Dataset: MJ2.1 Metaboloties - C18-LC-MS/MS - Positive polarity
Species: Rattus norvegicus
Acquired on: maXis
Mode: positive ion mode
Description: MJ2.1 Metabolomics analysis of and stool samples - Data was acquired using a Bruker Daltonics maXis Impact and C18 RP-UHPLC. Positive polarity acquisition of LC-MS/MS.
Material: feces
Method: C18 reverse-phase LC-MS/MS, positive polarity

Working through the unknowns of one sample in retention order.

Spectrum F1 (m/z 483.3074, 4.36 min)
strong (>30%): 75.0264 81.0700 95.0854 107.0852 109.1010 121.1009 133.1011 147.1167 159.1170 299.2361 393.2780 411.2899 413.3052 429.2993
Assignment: Low-mass fragments fit 159.1170 C12H15+, 147.1167 C11H15+, 133.1011 C10H13+, 121.1009 C9H13+, 109.1010 C8H13+, 107.0852 C8H11+, 95.0854 C7H11+, 81.0700 C6H9+. Ranked ion formulas (unconfirmed): C28H44NaO5+, score 0.12. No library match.

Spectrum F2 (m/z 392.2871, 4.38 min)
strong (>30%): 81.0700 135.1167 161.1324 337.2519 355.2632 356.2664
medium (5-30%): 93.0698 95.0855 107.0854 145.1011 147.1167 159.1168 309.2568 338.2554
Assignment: Neutral losses: 2 H2O to 356.2664, 3 H2O to 338.2554. C24H39O4+; most likely C24H38O4 as [M+H]+. No structure assigned. Class: Steroids and steroid derivatives. The selected precursor is its M+1 isotope peak. Estimated probability 0.71.

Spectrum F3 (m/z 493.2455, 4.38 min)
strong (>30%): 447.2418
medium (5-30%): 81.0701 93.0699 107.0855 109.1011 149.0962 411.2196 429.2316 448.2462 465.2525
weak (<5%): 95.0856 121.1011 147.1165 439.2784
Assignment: Neutral losses: CO to 465.2525, CH2O2 to 447.2418. Low-mass fragments fit 149.0962 C10H13O+, 109.1011 C8H13+, 107.0855 C8H11+, 93.0699 C7H9+, 81.0701 C6H9+. Ranked ion formulas (unconfirmed): C30H34N2NaO3+, score 0.08. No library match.

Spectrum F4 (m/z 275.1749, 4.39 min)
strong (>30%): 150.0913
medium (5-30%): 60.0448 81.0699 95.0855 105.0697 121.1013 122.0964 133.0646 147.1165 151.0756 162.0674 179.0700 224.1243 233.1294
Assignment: Low-mass fragments fit 151.0756 C9H11O2+, 150.0913 C9H12NO+, 147.1165 C11H15+, 122.0964 C8H12N+, 121.1013 C9H13+, 105.0697 C8H9+, 95.0855 C7H11+, 60.0448 C2H6NO+. Ranked ion formulas (unconfirmed): C16H23N2O2+, score 0.55. Top candidate: [M+H]+ of C16H22N2O2. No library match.

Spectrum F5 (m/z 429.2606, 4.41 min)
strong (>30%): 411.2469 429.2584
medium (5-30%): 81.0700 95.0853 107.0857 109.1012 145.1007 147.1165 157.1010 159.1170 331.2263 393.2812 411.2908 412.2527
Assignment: Low-mass fragments fit 159.1170 C12H15+, 157.1010 C12H13+, 147.1165 C11H15+, 145.1007 C11H13+, 109.1012 C8H13+, 107.0857 C8H11+, 95.0853 C7H11+, 81.0700 C6H9+. Formula: undetermined. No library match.

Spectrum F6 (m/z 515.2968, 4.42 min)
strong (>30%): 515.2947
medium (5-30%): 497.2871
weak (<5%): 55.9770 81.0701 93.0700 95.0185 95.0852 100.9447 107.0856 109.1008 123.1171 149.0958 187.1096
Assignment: Neutral losses: H2O to 497.2871. C28H44NaO7+; most likely C28H44O7 as [M+Na]+. No structure assigned. Estimated probability 0.84.

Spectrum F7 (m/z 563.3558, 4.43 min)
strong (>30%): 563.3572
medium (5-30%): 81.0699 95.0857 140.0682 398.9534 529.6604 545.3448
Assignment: Neutral losses: H2O to 545.3448. Low-mass fragments fit 95.0857 C7H11+, 81.0699 C6H9+. Ranked ion formulas (unconfirmed): C31H48N4NaO4+, score 0.12. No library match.

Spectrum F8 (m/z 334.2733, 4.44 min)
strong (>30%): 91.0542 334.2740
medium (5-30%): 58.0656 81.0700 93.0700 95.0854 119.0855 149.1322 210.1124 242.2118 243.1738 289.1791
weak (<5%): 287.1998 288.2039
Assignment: C21H36NO2+; most likely C21H36NO2 as [M]+. No structure assigned. Estimated probability 0.85.
Structure candidates, most likely first: C[N+](C)(CCCCCCCCCCCC(=O)O)Cc1ccccc1 as [M]+ (in silico) (0.19); pregnenolone, CC(=O)C1CCC2C3CC=C4CC(O)CCC4(C)C3CCC12C as [M+NH4]+ (0.04); none of these (0.77)

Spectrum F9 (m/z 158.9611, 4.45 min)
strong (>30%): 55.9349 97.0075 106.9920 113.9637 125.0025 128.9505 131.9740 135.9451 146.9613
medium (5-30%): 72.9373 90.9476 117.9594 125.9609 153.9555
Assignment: Reads as inorganic or metal-containing ion. Estimated probability 0.80.

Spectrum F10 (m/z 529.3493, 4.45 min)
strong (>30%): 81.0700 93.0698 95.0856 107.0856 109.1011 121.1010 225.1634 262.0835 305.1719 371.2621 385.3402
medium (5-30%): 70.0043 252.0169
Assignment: Low-mass fragments fit 121.1010 C9H13+, 109.1011 C8H13+, 107.0856 C8H11+, 95.0856 C7H11+, 93.0698 C7H9+, 81.0700 C6H9+. Formula: undetermined. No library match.

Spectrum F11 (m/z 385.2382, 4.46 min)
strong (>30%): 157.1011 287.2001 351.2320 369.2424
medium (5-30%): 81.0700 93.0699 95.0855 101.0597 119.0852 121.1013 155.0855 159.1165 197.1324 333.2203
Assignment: Best ion formula, uncertain: C24H33O4+. Estimated probability 0.87.

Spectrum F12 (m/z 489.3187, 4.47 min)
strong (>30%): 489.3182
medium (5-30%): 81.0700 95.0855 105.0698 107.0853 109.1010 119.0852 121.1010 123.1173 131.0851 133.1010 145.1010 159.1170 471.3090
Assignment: Neutral losses: H2O to 471.3090. C27H46NaO6+; most likely C27H46O6 as [M+Na]+. No structure assigned. Estimated probability 0.75.

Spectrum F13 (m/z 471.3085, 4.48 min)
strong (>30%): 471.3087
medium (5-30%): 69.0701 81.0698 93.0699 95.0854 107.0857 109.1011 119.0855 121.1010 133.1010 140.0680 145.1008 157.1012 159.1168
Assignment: Best ion formula, uncertain: C27H44NaO5+. This ion alone may not settle the call. Estimated probability 0.76.

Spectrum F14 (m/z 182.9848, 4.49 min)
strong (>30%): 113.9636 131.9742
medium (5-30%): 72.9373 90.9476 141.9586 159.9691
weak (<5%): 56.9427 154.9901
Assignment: Reads as inorganic or metal-containing ion. Estimated probability 0.80.

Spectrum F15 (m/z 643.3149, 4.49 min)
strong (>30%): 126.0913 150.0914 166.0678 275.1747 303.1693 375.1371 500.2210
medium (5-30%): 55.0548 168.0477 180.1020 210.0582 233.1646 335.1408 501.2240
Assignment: C33H47N4O7S+; most likely C33H46N4O7S as [M+H]+. No structure assigned. Estimated probability 0.77.
